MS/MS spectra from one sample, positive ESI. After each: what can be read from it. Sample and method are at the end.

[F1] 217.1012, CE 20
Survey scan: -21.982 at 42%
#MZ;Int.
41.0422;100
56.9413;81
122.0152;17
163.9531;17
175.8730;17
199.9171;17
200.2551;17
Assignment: Reads as inorganic or metal-containing ion. A better scan would help confirm this. Observed at 25.3 min.

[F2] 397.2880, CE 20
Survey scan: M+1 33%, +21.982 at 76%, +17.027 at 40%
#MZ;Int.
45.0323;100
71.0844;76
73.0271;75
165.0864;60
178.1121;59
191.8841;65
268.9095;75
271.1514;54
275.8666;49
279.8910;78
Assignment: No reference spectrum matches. Formula: undetermined. By mass alone: 73.0271 C3H5O2+, 71.0844 C5H11+, 45.0323 C2H5O+. Observed at 25.3 min.

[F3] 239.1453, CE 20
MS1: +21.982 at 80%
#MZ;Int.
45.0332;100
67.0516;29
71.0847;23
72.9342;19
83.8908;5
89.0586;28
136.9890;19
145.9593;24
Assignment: Likely pentaethylene glycol, OCCOCCOCCOCCOCCO (C10H22O6, [M+H]+). Likely class: Organooxygen compounds. A better scan would help confirm this. Observed at 25.3 min.
Ranked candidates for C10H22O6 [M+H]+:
pentaethylene glycol, OCCOCCOCCOCCOCCO (76%)
none of these (24%)
Peak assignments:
89.0586 C4H9O2+
71.0847 C5H11+
45.0332 C2H5O+

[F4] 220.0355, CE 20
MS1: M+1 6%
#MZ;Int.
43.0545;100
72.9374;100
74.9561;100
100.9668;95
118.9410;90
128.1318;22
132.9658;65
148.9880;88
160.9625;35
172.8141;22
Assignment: Reads as inorganic or metal-containing ion. Observed at 25.4 min.

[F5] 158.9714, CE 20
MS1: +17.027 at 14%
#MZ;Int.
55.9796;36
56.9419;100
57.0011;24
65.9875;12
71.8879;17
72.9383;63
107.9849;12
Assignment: Reads as inorganic or metal-containing ion. Observed at 25.4 min.

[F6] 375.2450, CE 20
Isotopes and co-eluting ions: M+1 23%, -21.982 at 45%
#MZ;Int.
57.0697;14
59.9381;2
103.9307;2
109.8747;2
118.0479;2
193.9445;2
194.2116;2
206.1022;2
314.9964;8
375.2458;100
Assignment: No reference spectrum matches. Formula: undetermined. By mass alone: 118.0479 C4H8NO3+, 57.0697 C4H9+. Observed at 25.4 min.

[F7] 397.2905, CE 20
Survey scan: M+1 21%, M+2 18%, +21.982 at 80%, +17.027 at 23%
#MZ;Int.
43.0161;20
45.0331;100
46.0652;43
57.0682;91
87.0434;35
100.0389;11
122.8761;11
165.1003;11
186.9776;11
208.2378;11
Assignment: Ion formula probably C23H41O5+. Another ion of the same compound would help confirm this. Observed at 25.4 min.
Peak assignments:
87.0434 C4H7O2+
57.0682 C4H9+
45.0331 C2H5O+
43.0161 C2H3O+

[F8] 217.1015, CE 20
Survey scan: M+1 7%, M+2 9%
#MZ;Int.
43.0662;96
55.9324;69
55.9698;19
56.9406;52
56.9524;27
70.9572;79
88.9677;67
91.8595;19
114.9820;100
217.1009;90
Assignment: Reads as inorganic or metal-containing ion. A better scan would help confirm this. Observed at 25.4 min.

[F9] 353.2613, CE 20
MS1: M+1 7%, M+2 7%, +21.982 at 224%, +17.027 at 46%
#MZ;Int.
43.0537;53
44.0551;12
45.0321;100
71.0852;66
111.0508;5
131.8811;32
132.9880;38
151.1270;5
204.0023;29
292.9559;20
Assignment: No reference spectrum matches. Formula: undetermined. By mass alone: 71.0852 C5H11+, 45.0321 C2H5O+, 43.0537 C3H7+. Observed at 25.4 min.

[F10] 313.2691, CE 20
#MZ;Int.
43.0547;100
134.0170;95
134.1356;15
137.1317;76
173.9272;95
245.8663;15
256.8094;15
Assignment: Ion formula probably C19H37O3+. A better scan would help confirm this. Much of the strong signal is not assigned to this ion. Observed at 25.4 min.

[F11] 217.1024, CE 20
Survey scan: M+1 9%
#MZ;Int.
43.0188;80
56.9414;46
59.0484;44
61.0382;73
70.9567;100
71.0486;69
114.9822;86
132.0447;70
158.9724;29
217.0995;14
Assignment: Reads as inorganic or metal-containing ion. A better scan would help confirm this. Observed at 25.4 min.

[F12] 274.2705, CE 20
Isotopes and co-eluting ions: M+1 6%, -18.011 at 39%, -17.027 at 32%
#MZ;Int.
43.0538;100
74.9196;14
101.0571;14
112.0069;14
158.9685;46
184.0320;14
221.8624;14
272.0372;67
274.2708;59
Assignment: [M+NH4]+ of C16H32O2; a weak lead is Palmitic acid, CCCCCCCCCCCCCCCC(=O)O or something close to it. Much of the strong signal is not assigned to this ion. Observed at 25.4 min.

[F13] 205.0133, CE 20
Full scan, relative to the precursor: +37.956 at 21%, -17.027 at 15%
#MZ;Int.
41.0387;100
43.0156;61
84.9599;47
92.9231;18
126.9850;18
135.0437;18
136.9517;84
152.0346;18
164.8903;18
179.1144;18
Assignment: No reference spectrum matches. Formula: undetermined. Neutral losses: C5H8 to 136.9517. Observed at 25.4 min.

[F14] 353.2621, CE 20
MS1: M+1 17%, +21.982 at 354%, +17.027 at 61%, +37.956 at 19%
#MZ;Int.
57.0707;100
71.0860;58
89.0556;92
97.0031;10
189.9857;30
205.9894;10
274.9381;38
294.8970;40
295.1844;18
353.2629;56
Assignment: Ion formula probably C21H37O4+. Another ion of the same compound would help confirm this. Much of the strong signal is not assigned to this ion. Observed at 25.4 min.

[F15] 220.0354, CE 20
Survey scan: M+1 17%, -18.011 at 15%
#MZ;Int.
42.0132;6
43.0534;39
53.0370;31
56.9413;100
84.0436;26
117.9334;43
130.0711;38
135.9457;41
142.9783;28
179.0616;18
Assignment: Reads as inorganic or metal-containing ion. A better scan would help confirm this. Observed at 25.4 min.

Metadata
Organism: Homo sapiens
MS platform: Bruker TIMS tof MS
Material: urine
Extract: FASP filtrate
Sample: sample source: Urine; factor: Metabolite peak Area
Dataset: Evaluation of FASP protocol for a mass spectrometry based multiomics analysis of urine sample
